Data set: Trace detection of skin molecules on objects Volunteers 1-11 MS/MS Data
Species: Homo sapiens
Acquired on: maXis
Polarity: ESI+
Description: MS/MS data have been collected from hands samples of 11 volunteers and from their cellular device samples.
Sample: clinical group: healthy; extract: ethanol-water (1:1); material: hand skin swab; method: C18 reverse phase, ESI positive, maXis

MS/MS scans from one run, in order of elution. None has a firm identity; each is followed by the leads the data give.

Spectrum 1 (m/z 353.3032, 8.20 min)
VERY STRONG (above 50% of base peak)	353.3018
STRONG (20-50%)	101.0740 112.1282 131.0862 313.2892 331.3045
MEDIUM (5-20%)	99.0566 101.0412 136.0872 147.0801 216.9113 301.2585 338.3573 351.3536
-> Fragments with one fitting formula: 131.0862 C10H11+.

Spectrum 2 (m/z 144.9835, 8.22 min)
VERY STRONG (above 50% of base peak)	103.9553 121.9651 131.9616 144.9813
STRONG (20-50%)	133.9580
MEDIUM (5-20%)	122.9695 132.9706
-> Likely iron adduct ion: FeC3H7NO2+. This scan alone may not settle the call. (p = 0.93)

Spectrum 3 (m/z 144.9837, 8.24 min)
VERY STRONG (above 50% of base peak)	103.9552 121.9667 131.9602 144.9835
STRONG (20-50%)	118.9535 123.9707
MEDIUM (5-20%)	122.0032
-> Likely iron adduct ion: FeC3H7NO2+. (p = 0.95)

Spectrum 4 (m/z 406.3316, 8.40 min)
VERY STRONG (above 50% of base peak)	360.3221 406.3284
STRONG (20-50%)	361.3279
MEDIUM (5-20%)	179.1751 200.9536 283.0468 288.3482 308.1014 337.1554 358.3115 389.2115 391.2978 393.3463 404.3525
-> Tentative composition C23H45NNaO3+. Another ion of the same compound would help confirm this.

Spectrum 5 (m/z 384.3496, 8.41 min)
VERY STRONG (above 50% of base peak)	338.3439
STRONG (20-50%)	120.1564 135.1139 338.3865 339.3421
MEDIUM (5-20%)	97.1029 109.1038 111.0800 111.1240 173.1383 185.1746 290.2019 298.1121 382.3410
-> Composition C23H46NO3+; not identified further. Some main peaks are unassigned, so the spectrum may be mixed.

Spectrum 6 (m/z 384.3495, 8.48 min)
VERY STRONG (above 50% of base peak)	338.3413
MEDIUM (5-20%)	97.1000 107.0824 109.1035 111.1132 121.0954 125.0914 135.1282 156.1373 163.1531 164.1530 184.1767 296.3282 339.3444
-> Composition C23H46NO3+; not identified further. Some main peaks are unassigned, so the spectrum may be mixed.

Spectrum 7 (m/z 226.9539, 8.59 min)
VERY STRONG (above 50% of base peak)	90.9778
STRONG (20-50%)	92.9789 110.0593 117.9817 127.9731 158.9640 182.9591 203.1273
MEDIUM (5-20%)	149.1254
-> Likely inorganic or metal-containing ion. This scan alone may not settle the call. (p = 0.72)

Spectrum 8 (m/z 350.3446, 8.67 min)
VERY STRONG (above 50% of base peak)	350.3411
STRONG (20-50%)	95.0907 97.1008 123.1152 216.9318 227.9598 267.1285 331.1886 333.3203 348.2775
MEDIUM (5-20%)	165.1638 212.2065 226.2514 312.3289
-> Tentative composition C23H44NO+.

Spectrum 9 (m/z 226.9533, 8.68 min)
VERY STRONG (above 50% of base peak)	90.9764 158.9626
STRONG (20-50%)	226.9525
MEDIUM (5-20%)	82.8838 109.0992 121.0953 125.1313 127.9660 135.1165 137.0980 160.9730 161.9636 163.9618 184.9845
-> Likely inorganic or metal-containing ion. (p = 0.80)

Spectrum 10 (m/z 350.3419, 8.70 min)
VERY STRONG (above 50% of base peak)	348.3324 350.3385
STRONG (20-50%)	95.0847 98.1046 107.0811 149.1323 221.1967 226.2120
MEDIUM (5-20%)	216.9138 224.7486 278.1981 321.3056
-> Fragments with one fitting formula: 149.1323 C11H17+, 107.0811 C3H11N2O2+.

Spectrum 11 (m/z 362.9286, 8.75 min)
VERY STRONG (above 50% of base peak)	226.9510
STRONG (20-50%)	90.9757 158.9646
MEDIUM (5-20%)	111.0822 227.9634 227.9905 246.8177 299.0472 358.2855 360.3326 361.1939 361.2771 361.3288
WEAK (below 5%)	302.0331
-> Likely inorganic or metal-containing ion. (p = 0.80)

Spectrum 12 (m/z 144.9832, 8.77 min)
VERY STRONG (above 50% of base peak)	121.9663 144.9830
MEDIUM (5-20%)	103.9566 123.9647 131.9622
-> Likely inorganic or metal-containing ion. This scan alone may not settle the call. (p = 0.78)

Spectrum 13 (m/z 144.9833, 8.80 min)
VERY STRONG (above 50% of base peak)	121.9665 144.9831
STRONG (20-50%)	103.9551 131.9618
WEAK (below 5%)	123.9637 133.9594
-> Likely inorganic or metal-containing ion. (p = 0.80)

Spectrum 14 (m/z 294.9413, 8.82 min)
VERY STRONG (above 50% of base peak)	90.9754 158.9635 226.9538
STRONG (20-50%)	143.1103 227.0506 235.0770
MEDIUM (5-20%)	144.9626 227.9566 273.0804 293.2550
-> Likely salt cluster ion: C4O4F6Na3+. (p = 0.97)

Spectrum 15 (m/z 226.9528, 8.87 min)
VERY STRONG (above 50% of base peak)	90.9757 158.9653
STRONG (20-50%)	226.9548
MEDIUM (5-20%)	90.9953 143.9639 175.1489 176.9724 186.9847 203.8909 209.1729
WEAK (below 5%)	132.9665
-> Likely salt cluster ion: C3HO4F3Na3+. This scan alone may not settle the call. (p = 0.95)

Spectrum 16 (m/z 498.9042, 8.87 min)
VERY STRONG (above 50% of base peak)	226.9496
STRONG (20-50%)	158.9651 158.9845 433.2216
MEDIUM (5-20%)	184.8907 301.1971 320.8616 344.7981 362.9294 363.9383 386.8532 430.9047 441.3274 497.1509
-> Likely inorganic or metal-containing ion. This scan alone may not settle the call. (p = 0.64)

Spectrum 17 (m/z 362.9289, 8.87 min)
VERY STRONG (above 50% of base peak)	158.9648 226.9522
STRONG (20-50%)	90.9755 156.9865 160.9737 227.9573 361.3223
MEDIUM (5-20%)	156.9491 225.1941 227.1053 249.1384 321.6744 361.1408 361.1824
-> Likely inorganic or metal-containing ion. (p = 0.80)

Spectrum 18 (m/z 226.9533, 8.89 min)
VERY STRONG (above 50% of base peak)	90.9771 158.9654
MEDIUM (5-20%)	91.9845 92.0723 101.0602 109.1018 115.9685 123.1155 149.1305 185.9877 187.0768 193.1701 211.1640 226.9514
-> Likely inorganic or metal-containing ion. (p = 0.80)

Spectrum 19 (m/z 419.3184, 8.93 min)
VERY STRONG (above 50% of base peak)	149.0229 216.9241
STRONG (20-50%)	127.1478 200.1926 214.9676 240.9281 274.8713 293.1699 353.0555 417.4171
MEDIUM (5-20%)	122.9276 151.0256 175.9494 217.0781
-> Tentative composition C26H43O4+. Some main peaks are unassigned, so the spectrum may be mixed.

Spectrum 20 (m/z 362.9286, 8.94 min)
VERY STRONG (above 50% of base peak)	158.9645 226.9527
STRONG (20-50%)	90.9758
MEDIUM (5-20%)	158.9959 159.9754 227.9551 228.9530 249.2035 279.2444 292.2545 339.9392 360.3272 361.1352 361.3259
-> Likely inorganic or metal-containing ion. This scan alone may not settle the call. (p = 0.74)

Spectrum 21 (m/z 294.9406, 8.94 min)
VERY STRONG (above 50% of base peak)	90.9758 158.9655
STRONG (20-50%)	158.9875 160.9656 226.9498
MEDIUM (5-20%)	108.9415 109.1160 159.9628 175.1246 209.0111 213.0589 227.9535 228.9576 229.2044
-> Likely salt cluster ion: C4O4F6Na3+. (p = 0.97)

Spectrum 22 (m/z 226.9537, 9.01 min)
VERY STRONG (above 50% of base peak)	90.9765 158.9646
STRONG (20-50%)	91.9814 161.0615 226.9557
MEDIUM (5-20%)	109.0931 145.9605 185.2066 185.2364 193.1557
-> Likely salt cluster ion: C3HO4F3Na3+. (p = 0.97)

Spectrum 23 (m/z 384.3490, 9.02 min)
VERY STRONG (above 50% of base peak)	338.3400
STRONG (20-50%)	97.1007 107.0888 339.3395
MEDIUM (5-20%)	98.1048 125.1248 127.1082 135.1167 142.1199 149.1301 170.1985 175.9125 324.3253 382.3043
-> Composition C23H46NO3+; not identified further. Some main peaks are unassigned, so the spectrum may be mixed.

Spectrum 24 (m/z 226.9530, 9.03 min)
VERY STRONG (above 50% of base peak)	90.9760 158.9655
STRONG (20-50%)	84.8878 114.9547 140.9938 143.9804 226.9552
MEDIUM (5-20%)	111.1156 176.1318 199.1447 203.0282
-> Likely inorganic or metal-containing ion. (p = 0.80)

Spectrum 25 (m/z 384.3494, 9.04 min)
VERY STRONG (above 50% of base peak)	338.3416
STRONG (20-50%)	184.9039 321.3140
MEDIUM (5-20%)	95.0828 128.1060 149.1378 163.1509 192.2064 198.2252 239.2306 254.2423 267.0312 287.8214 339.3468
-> Composition C23H46NO3+; not identified further. Some main peaks are unassigned, so the spectrum may be mixed.

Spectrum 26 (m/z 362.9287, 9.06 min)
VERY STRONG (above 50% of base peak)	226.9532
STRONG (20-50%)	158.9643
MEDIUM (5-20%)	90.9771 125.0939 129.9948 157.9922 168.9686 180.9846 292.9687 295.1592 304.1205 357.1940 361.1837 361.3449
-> Likely inorganic or metal-containing ion. (p = 0.80)

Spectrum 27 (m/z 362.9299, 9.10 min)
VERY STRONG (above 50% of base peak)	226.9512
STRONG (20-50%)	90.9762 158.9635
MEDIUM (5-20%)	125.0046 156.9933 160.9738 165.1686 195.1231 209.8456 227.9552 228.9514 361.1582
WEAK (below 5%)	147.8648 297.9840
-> Likely inorganic or metal-containing ion. (p = 0.80)

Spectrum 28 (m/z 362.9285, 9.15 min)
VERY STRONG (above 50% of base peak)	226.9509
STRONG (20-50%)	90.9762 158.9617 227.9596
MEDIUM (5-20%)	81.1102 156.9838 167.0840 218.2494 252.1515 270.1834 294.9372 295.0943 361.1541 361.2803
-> Likely inorganic or metal-containing ion. This scan alone may not settle the call. (p = 0.77)

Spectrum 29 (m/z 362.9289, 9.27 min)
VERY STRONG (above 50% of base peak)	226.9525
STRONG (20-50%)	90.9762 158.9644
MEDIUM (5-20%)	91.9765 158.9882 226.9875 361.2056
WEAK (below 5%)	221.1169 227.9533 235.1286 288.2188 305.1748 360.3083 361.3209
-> Likely inorganic or metal-containing ion. (p = 0.80)
